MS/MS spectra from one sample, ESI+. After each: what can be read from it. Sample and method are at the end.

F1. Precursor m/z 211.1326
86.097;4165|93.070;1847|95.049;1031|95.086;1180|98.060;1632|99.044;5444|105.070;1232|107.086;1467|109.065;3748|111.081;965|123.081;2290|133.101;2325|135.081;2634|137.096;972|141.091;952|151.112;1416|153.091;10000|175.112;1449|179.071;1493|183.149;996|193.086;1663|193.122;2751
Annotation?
Losses from the precursor: H2O to 193.122, 2 H2O to 175.112, C2H4O2 to 151.112. By mass alone: 135.081 C9H11O+, 133.101 C10H13+, 123.081 C8H11O+, 109.065 C7H9O+, 107.086 C8H11+, 99.044 C5H7O2+, 93.070 C7H9+, 86.097 C5H12N+. Possible markers: 86.097 (leucine or isoleucine immonium). No formula scored well. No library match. Retention 154 s.

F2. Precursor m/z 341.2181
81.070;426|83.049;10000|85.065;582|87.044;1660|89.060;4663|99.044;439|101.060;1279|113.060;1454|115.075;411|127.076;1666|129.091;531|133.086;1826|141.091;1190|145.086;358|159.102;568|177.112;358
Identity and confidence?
Tentatively COCCOCCOCCOCCOCCOCCOCCO (C15H32O8, [M+H]+). This scan alone may not settle the call. Estimated probability 0.50. Retention 150 s.
Ranked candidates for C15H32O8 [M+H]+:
- COCCOCCOCCOCCOCCOCCOCCO, p=0.50
- not listed, p=0.50

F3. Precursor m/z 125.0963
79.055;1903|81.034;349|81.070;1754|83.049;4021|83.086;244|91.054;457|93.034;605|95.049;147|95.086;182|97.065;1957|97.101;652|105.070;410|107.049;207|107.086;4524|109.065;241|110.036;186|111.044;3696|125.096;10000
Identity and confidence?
Losses from the precursor: H2O to 107.086, C2H4 to 97.065, C3H6 to 83.049, C2H6O to 79.055. C8H13O+; most likely C8H12O as [M+H]+. No structure assigned. Class: Organooxygen compounds. Estimated probability 0.79. Retention 144 s.
Ranked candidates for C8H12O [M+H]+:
- 2,4-dimethylcyclohex-2-en-1-one, CC1=CC(C)CCC1=O, p=0.06
- 3,4-dimethylcyclohex-2-en-1-one, CC1=CC(=O)CCC1C, p=0.06
- 1-(5-methylcyclopenten-1-yl)ethanone, CC(=O)C1=CCCC1C, p=0.03
- 2,3-Dimethyl-2-cyclohexen-1-one, CC1=C(C)C(=O)CCC1, p=0.03
- not listed, p=0.82

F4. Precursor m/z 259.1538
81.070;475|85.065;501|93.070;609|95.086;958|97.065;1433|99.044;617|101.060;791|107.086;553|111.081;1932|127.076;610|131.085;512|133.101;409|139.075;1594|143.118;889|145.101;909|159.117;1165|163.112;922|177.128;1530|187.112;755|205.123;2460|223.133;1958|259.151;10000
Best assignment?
Losses from the precursor: 2 H2O to 223.133, 3 H2O to 205.123. By mass alone: 143.118 C7H15N2O+, 127.076 C7H11O2+, 111.081 C7H11O+, 101.060 C5H9O2+, 99.044 C5H7O2+, 97.065 C6H9O+, 95.086 C7H11+, 93.070 C7H9+. No formula scored well. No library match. Retention 151 s.

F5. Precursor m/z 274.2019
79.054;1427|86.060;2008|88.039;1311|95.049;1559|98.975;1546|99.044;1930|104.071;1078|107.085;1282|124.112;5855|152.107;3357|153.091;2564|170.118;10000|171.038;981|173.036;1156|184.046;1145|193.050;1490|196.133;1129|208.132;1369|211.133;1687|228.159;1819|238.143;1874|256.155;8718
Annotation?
Losses from the precursor: C2H6O to 228.159. Best ion formula, uncertain: C14H28NO4+. Estimated probability 0.59. Retention 135 s.

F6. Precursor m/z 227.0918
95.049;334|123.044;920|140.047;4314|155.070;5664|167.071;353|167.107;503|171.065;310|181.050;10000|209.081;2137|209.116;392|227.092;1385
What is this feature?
Losses from the precursor: H2O to 209.081, C2H6O to 181.050. Tentatively COc1cc(C(=O)CCO)cc(OC)c1O or a related isomer (C11H14O5, [M+H]+). Class: Organooxygen compounds. Estimated probability 0.50. Retention 139 s.
Ranked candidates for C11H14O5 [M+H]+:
- COc1cc(C(=O)CCO)cc(OC)c1O, p=0.40
- not listed, p=0.60

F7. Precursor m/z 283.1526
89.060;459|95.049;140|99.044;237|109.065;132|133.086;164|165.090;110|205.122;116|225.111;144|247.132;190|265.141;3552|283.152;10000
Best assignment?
Losses from the precursor: H2O to 265.141. Best ion formula, uncertain: C13H24NaO5+. This scan alone may not settle the call. Estimated probability 0.88. Retention 143 s.

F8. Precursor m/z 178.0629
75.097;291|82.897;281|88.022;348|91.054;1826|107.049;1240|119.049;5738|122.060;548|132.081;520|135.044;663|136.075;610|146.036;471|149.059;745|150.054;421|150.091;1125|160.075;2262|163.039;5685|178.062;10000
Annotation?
Probably not a sample metabolite as such: calcium adduct ion, CaC4H14N2O3+. Estimated probability 0.57. Retention 132 s.

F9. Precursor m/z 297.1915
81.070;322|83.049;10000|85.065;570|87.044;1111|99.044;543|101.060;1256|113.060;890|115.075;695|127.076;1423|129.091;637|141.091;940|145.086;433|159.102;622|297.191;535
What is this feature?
Best ion formula, uncertain: C13H29O7+. Estimated probability 0.59. Retention 134 s.

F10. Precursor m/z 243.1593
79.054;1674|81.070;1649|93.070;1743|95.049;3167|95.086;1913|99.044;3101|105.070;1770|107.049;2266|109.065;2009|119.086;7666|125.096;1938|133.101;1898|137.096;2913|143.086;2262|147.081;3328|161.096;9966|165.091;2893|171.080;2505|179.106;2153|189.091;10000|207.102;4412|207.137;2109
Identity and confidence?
Losses from the precursor: 2 H2O to 207.137. C13H23O4+; most likely C13H22O4 as [M+H]+. No structure assigned. Estimated probability 0.80. Retention 153 s.

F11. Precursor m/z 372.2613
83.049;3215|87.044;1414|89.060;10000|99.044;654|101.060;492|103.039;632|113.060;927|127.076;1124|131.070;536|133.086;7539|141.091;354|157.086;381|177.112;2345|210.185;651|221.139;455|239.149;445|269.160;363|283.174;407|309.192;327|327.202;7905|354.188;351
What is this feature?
C16H38NO8+; most likely C16H34O8 as [M+NH4]+. No structure assigned. This scan alone may not settle the call. Estimated probability 0.77. Retention 132 s.
Ranked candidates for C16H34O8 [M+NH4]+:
- CCOCCOCCOCCOCCOCCOCCOCCO, p=0.15
- not listed, p=0.85

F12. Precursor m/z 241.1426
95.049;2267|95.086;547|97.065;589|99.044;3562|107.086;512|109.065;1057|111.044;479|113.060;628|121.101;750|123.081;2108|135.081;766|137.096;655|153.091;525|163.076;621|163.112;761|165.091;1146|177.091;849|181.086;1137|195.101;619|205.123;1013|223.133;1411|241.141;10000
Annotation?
Losses from the precursor: H2O to 223.133, C2H6O to 195.101, C6H10O4 to 95.086. By mass alone: 163.112 C11H15O+, 137.096 C9H13O+, 135.081 C9H11O+, 123.081 C8H11O+, 121.101 C9H13+, 109.065 C7H9O+, 99.044 C5H7O2+, 95.049 C6H7O+. No formula scored well. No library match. Retention 132 s.

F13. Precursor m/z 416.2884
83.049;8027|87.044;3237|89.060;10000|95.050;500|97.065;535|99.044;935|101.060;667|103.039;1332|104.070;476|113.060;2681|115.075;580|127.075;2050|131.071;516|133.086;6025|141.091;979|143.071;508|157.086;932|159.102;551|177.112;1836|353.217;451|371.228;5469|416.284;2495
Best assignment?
By mass alone: 141.091 C8H13O2+, 133.086 C6H13O3+, 127.075 C7H11O2+, 113.060 C6H9O2+, 103.039 C4H7O3+, 89.060 C4H9O2+, 87.044 C4H7O2+, 83.049 C5H7O+. Possible markers: 133.086 (polyethylene glycol unit), 89.060 (polyethylene glycol unit). No formula scored well. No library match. Retention 146 s.

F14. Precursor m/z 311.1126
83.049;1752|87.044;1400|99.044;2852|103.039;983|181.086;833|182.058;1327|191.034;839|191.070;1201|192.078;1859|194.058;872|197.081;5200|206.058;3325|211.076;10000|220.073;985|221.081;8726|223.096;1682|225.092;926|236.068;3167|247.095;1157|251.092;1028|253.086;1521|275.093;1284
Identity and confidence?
Losses from the precursor: C2H4O2 to 251.092, CH2O2 + H2O to 247.095. Best ion formula, uncertain: C15H19O7+. Estimated probability 0.78. Retention 132 s.

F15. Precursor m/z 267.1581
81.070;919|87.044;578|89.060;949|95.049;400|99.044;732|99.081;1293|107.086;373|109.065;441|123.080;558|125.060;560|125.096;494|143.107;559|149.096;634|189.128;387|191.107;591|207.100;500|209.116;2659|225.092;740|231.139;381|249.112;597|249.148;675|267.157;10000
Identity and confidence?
Losses from the precursor: H2O to 249.148. By mass alone: 149.096 C10H13O+, 143.107 C8H15O2+, 125.060 C7H9O2+, 99.081 C6H11O+, 99.044 C5H7O2+, 89.060 C4H9O2+, 87.044 C4H7O2+, 81.070 C6H9+. Possible markers: 89.060 (polyethylene glycol unit). No formula scored well. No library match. Retention 146 s.

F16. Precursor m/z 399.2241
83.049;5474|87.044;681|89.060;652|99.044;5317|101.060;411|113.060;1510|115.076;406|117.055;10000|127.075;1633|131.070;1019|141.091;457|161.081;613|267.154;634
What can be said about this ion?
By mass alone: 131.070 C6H11O3+, 127.075 C7H11O2+, 117.055 C5H9O3+, 113.060 C6H9O2+, 99.044 C5H7O2+, 89.060 C4H9O2+, 87.044 C4H7O2+, 83.049 C5H7O+. Tentative formulas, best first: C18H31N4O6+ (91% of fragment height); C17H35O10+ (88% of fragment height). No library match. Retention 153 s.

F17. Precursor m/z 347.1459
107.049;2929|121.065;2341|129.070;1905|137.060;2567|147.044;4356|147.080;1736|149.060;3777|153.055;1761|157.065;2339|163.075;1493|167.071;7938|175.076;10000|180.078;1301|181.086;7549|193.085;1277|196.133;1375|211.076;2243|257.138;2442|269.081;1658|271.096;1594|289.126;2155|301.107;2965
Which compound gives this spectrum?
By mass alone: 153.055 C8H9O3+, 129.070 C10H9+, 121.065 C8H9O+, 107.049 C7H7O+. Tentative formulas, best first: C14H23N2O8+ (74% of fragment height). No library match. Retention 150 s.

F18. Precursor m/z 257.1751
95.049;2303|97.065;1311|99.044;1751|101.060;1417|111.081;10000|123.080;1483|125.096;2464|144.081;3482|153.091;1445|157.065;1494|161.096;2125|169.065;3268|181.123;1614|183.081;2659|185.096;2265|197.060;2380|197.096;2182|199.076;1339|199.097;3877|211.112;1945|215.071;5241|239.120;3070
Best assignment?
Composition C14H25O4+; not identified further. This scan alone may not settle the call. Estimated probability 0.96. Retention 153 s.

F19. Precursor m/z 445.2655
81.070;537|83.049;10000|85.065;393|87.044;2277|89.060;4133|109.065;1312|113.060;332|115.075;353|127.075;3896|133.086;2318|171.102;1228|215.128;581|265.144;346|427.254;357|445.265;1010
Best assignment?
C19H41O11+; most likely C19H40O11 as [M+H]+. No structure assigned. Estimated probability 0.81. Retention 151 s.

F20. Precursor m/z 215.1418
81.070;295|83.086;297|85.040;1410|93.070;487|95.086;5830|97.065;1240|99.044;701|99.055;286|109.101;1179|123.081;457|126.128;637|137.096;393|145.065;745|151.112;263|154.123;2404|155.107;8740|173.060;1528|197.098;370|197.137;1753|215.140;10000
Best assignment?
Best ion formula, uncertain: C10H19N2O3+. Estimated probability 0.83. Retention 152 s.

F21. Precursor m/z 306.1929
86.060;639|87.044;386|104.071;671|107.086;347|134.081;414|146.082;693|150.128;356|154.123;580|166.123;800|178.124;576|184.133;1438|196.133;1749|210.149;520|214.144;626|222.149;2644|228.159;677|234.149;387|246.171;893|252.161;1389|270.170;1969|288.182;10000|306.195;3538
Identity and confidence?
Losses from the precursor: H2O to 288.182, 3 H2O to 252.161. C14H28NO6+; most likely C14H27NO6 as [M+H]+. No structure assigned. Retention 133 s.

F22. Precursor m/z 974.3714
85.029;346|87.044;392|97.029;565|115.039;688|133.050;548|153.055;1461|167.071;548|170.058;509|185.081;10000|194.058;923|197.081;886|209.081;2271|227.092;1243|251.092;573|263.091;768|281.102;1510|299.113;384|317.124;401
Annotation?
Best ion formula, uncertain: C40H64NO26+. Estimated probability 0.67. Retention 128 s.

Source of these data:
Species named by the depositors: Homo sapiens
MS platform: Q Exactive
Material: surface swab
Setting: house
Extract: ethanol
Study: Homechem LCMS data
Accession: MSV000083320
